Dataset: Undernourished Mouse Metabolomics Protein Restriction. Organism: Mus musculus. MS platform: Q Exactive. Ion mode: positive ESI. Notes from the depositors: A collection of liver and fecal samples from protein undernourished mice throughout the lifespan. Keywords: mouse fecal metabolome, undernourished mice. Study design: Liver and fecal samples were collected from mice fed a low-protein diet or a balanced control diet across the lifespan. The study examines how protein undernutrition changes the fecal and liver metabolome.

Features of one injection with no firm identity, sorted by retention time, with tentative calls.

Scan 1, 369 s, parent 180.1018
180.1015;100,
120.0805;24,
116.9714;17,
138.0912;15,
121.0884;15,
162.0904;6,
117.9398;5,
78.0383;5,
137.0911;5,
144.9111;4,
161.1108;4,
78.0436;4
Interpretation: Mass differences fit H2O to 162.0904, C2H2O to 138.0912, C2H4O2 to 120.0805. Main product ions: 162.0904 C10H12NO+, 138.0912 C8H12NO+, 120.0805 C8H10N+. C10H14NO2+; most likely C10H13NO2 as [M+H]+. No structure assigned.
Candidates for C10H13NO2 [M+H]+, with the chance of each: N-[4-(2-hydroxyethyl)phenyl]acetamide, CC(=O)Nc1ccc(CCO)cc1 (0.11); C=CCC1C(CO)=CN2C(=O)CC12 (0.05); other (0.84)

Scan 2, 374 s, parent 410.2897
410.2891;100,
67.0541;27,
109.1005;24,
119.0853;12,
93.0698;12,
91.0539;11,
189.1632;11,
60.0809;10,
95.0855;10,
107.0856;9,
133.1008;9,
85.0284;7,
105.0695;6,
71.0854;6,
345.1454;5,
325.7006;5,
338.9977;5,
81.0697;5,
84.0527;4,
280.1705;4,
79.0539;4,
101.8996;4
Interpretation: C23H40NO5+; most likely C23H39NO5 as [M+H]+. No structure assigned.

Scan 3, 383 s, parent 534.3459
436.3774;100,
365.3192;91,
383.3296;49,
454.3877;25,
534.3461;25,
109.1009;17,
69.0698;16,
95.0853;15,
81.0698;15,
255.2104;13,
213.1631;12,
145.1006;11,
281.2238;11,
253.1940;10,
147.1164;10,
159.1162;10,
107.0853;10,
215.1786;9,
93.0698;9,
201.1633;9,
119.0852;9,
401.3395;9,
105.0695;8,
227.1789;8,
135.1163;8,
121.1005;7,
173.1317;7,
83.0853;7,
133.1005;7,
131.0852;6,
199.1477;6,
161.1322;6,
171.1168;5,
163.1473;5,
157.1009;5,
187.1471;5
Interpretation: Mass differences fit SO3 to 454.3877. Fragments with one fitting formula: 109.1009 C8H13+, 95.0853 C7H11+, 69.0698 C5H9+. Ranked ion formulas (unconfirmed): C27H54NO5P2+, score 0.08. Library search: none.

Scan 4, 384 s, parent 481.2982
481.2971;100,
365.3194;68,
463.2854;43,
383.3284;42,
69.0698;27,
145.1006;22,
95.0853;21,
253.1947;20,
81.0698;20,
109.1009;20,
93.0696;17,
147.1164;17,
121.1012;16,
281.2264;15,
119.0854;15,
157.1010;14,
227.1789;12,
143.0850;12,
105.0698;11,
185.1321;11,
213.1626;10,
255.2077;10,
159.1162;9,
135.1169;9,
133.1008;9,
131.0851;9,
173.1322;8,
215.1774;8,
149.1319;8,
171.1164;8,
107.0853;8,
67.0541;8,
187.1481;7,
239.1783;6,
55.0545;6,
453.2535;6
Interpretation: Main product ions: 463.2854 C27H43O4S+, 145.1006 C11H13+, 95.0853 C7H11+, 69.0698 C5H9+. C27H45O5S+; most likely C27H48O7S as [M+H-2H2O]+. No structure assigned. Likely class: Steroids and steroid derivatives.
Candidates for C27H48O7S [M+H-2H2O]+, with the chance of each: CC(CCCC(C)C1CCC2C3C(O)CC4CC(O)CCC4(C)C3CC(O)C12C)COS(=O)(=O)O (in silico) (0.10); other (0.90)

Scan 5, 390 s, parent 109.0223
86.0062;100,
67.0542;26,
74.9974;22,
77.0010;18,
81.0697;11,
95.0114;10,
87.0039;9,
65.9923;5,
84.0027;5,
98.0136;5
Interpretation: No formula scored well. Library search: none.

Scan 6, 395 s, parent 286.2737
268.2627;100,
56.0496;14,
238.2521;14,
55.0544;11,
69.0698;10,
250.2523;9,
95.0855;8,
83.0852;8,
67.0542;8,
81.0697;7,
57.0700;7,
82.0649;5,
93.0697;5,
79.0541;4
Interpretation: Mass differences fit H2O to 268.2627. Main product ions: 268.2627 C17H34NO+, 56.0496 C3H6N+. C17H36NO2+; most likely C17H35NO2 as [M+H]+. No structure assigned. Likely class: Organooxygen compounds.

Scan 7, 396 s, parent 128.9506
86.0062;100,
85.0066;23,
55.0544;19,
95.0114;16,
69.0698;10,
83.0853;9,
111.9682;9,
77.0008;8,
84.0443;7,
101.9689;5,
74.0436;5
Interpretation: No formula scored well. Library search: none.

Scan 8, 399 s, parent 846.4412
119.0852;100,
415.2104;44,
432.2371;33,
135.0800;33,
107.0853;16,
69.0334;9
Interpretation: Fragments with one fitting formula: 135.0800 C9H11O+, 119.0852 C9H11+, 107.0853 C8H11+. No formula scored well. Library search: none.

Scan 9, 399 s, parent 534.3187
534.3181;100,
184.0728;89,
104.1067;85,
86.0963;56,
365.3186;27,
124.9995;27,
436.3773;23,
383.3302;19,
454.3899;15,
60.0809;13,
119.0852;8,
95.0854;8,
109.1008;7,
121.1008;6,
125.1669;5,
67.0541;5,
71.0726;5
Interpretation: Fragments: 184.0728 C5H15NO4P+, 124.9995 C2H6O4P+, 104.1067 C5H14NO+, 86.0963 C5H12N+. Tentatively the lipid PC 18:2 (C26H48NO8P, [M+H]+).

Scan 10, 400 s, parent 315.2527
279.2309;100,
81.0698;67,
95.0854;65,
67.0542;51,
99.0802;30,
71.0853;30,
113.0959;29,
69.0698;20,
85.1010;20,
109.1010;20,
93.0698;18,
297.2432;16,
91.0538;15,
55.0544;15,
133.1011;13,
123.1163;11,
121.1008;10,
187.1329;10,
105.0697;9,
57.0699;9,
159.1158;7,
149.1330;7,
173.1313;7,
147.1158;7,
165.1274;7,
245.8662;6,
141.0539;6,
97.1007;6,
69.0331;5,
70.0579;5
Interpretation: Mass differences fit 2 H2O to 279.2309. Fragment formulas: 279.2309 C18H31O2+, 99.0802 C6H11O+, 95.0854 C7H11+, 81.0698 C6H9+, 71.0853 C5H11+, 67.0542 C5H7+. C18H35O4+; most likely C18H34O4 as [M+H]+. No structure assigned.

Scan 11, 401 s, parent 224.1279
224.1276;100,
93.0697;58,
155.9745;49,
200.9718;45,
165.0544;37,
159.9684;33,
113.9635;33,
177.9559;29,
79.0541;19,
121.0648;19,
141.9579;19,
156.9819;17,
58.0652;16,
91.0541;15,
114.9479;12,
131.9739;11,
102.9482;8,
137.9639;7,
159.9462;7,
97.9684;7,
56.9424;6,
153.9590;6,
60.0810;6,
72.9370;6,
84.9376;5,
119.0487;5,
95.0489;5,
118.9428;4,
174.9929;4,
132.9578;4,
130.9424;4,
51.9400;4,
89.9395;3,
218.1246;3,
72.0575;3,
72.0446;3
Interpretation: Mass differences fit C3H9N to 165.0544. Peaks explained: 165.0544 C9H9O3+, 93.0697 C7H9+, 79.0541 C6H7+. Composition C12H18NO3+; not identified further.

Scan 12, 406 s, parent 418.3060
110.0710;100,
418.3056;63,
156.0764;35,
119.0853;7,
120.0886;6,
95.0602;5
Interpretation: Peaks explained: 156.0764 C6H10N3O2+, 119.0853 C9H11+, 110.0710 C5H8N3+, 95.0602 C5H7N2+. Tentatively the lipid FA 18:2 amide of histidine (C24H39N3O3, [M+H]+).

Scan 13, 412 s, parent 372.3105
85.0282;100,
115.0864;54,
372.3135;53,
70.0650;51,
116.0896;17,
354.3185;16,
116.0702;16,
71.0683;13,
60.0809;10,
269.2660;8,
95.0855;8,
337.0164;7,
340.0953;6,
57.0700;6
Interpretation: Fragments with one fitting formula: 115.0864 C5H11N2O+, 85.0282 C4H5O2+, 70.0650 C4H8N+. Commonly read as 85.0282 (the acylcarnitine marker), 70.0650 (proline immonium), though other structures fit. No formula scored well. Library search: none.

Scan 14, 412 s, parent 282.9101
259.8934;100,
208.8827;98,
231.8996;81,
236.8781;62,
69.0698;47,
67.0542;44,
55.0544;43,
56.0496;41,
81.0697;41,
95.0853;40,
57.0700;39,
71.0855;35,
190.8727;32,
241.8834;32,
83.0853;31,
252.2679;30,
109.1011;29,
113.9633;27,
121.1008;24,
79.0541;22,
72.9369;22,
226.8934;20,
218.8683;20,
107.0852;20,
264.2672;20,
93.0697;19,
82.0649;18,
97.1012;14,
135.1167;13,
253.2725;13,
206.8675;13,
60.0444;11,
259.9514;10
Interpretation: Reads as inorganic or metal-containing ion. This scan alone may not settle the call.

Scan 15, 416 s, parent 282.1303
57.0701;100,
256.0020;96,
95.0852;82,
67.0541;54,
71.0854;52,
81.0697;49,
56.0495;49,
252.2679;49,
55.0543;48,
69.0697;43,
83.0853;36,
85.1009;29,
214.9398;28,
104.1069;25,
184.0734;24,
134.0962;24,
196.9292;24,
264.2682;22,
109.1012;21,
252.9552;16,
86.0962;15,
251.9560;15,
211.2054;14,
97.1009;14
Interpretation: Fragments with one fitting formula: 95.0852 C7H11+, 67.0541 C5H7+, 57.0701 C4H9+. No formula scored well. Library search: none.

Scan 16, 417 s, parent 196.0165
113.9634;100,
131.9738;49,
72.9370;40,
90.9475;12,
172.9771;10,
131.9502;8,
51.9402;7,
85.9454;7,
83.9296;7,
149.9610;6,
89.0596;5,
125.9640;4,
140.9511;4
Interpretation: Reads as inorganic or metal-containing ion.
